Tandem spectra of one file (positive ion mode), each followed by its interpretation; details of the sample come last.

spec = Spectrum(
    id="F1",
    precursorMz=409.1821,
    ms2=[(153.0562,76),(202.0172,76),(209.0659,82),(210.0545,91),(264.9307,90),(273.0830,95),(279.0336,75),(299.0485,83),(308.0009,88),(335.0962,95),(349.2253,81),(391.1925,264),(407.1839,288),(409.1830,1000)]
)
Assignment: Best ion formula, uncertain: C19H30NaO8+. Another ion of the same compound would help confirm this. tR 185 s.

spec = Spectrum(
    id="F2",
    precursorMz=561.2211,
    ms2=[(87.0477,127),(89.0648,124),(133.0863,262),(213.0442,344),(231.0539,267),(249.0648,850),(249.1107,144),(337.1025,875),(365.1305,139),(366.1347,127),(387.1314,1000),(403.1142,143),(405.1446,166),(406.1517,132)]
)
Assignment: By mass alone: 133.0863 C6H13O3+. Tentative formulas, best first: C31H33N2O8+ (82% of fragment height). tR 209 s.

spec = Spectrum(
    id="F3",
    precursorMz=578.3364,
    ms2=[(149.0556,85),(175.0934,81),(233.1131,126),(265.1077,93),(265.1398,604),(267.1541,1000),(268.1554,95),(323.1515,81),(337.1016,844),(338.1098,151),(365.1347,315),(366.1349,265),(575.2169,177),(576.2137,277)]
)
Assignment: Not annotated. tR 213 s.

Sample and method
Organism or sample type: Homo sapiens
Instrument: maXis
Study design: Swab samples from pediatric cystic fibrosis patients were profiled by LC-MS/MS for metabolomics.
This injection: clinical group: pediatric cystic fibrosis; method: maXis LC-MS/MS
Title: Pediatric CF samples
Keywords: Cystic fibrosis, pediatric
